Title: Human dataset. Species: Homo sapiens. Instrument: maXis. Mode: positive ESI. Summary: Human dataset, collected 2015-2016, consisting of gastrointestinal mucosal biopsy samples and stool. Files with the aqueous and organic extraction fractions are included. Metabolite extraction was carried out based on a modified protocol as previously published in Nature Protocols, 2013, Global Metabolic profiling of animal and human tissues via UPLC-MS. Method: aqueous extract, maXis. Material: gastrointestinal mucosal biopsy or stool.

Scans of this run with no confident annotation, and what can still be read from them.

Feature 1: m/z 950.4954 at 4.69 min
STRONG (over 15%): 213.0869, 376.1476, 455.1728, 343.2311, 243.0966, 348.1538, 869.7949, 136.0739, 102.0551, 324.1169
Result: Fragments with one fitting formula: 102.0551 C4H8NO2+.

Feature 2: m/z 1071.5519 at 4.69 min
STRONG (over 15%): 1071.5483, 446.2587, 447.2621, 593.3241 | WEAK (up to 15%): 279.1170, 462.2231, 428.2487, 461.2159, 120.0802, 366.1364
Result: Ion formula probably C51H79N10O13S+. Estimated probability 0.56.

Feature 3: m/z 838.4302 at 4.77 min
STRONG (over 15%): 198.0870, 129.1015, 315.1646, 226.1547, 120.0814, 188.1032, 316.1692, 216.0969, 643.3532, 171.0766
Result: Unassigned.

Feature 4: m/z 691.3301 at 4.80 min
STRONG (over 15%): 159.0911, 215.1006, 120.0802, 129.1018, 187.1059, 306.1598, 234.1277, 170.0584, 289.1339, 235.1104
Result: Fragments with one fitting formula: 159.0911 C10H11N2+. Often a marker: 159.0911 (tryptophan immonium); isomers are possible.

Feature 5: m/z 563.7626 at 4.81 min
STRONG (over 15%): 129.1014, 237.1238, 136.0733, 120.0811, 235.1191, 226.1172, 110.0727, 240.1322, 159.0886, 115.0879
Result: Unknown.

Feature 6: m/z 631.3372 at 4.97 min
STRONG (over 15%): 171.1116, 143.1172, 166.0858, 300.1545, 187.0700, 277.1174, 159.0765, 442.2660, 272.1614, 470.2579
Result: No confident match or formula.

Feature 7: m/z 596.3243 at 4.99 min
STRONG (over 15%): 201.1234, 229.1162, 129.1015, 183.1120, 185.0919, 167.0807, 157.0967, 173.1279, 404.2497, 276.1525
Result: No annotation.

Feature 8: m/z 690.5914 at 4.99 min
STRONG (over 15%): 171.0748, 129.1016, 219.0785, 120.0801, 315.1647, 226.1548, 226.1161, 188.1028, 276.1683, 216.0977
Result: Not annotated.

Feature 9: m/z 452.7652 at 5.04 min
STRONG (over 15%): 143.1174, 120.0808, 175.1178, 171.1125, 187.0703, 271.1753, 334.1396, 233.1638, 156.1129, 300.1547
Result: Unknown.

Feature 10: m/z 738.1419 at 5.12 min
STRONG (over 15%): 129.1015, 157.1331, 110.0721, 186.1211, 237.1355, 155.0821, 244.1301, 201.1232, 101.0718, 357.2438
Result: Fragments with one fitting formula: 101.0718 C4H9N2O+.

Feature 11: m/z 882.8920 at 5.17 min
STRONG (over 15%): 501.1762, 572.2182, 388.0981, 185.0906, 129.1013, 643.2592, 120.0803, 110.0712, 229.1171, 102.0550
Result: Fragments with one fitting formula: 102.0550 C4H8NO2+.

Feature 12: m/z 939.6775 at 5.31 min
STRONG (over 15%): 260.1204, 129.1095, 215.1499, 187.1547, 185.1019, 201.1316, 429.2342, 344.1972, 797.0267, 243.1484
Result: Ion formula probably C52H96N2O10P+.

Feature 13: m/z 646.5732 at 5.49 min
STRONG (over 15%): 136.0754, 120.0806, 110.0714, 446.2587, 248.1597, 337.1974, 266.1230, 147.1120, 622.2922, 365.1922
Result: Fragments with one fitting formula: 147.1120 C6H15N2O2+.

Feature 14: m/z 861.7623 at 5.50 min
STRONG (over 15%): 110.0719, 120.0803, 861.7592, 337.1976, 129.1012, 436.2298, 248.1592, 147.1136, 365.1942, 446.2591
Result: Unknown.

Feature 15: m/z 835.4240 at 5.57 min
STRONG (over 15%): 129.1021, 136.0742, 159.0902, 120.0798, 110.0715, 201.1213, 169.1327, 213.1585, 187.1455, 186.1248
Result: Not annotated.

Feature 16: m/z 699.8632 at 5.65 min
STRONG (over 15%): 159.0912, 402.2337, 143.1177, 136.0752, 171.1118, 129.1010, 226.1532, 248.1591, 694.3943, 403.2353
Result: Fragments with one fitting formula: 159.0912 C10H11N2+. Often a marker: 159.0912 (tryptophan immonium); isomers are possible.

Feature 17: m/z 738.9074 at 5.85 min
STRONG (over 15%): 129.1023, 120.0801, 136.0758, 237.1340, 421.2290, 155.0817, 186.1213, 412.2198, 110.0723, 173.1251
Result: Fragments with one fitting formula: 136.0758 C8H10NO+. Often a marker: 136.0758 (tyrosine immonium); isomers are possible.

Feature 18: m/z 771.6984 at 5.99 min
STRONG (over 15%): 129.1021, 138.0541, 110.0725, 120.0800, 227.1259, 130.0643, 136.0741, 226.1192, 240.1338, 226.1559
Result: Fragments with one fitting formula: 130.0643 C9H8N+. Often a marker: 130.0643 (indole methylene); isomers are possible.

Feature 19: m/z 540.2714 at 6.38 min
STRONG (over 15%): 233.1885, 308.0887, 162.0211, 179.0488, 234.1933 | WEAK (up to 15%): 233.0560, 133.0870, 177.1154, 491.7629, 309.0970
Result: Ion formula probably C26H42N3O7S+. Likely class: Carboxylic acids and derivatives. Estimated probability 0.78.
Peak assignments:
  309.0970: C15H17O7+
  233.1885: C16H25O+
  233.0560: C11H9N2O4+
  162.0211: C5H8NO3S+

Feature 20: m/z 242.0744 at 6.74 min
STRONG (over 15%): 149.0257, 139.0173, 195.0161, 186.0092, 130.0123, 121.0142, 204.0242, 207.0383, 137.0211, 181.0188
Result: Mass differences fit H2O + NH3 to 207.0383.

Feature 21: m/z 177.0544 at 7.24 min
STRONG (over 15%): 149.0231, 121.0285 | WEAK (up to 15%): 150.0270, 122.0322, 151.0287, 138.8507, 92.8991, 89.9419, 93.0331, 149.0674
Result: The ion is C10H9O3+. This scan alone may not settle the call. Estimated probability 0.98.
Chance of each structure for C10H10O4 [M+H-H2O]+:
  32% Monoethyl phthalate, CCOC(=O)c1ccccc1C(=O)O
  68% not listed
Peak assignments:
  149.0231: C8H5O3+
  121.0285: C7H5O2+

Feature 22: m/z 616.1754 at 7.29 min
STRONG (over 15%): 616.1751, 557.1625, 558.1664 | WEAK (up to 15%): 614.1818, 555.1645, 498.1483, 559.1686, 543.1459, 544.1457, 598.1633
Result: Ranked ion formulas (unconfirmed): C28H30N3O13+ 0.24.

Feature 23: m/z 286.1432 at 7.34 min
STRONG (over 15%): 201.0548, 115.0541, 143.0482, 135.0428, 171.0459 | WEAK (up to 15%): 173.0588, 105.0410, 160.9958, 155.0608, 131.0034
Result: Tentatively Piperine, O=C(C=CC=Cc1ccc2c(c1)OCO2)N1CCCCC1 (C17H19NO3, [M+H]+). Likely class: Benzodioxoles. Estimated probability 0.58.
Chance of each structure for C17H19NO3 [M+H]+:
  58% Piperine, O=C(C=CC=Cc1ccc2c(c1)OCO2)N1CCCCC1
  42% not listed
Peak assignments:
  201.0548: C12H9O3+
  173.0588: C11H9O2+
  143.0482: C10H7O+
  135.0428: C8H7O2+
  115.0541: C9H7+

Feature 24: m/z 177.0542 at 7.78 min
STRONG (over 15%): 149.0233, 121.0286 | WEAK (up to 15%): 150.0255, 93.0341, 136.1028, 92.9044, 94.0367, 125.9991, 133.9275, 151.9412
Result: The ion is C10H9O3+. This scan alone may not settle the call. Estimated probability 0.98.
Chance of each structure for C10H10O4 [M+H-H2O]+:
  32% Monoethyl phthalate, CCOC(=O)c1ccccc1C(=O)O
  68% not listed
Peak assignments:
  149.0233: C8H5O3+
  121.0286: C7H5O2+
  93.0341: C6H5O+

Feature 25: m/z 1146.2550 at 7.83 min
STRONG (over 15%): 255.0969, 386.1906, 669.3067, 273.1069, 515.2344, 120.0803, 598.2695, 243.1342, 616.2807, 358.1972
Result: Unassigned.

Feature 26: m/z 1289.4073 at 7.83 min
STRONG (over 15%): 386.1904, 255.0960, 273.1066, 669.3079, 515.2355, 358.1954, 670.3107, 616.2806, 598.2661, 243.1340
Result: Unknown.

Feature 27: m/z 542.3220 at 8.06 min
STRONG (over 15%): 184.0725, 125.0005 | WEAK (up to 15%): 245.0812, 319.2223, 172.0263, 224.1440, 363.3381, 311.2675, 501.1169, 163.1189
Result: Tentatively the lipid LPC 20:5 (C28H48NO7P, [M+H]+). Estimated probability 0.56.
Peak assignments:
  245.0812: C14H13O4+
  224.1440: C16H18N+
  184.0725: C5H15NO4P+
  125.0005: C2H6O4P+

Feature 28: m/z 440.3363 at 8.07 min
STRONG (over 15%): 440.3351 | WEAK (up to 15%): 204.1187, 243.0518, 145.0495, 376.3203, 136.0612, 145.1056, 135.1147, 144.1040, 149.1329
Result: Ion formula probably C25H46NO5+. This scan alone may not settle the call.

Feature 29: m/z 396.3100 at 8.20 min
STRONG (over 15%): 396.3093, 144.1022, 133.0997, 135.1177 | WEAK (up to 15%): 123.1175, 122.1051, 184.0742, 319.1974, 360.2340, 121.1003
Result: Ion formula probably C23H42NO4+.

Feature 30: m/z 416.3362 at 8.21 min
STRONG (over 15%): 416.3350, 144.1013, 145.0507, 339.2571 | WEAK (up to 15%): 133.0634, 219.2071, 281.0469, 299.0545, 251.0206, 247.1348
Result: Ion formula probably C23H46NO5+.
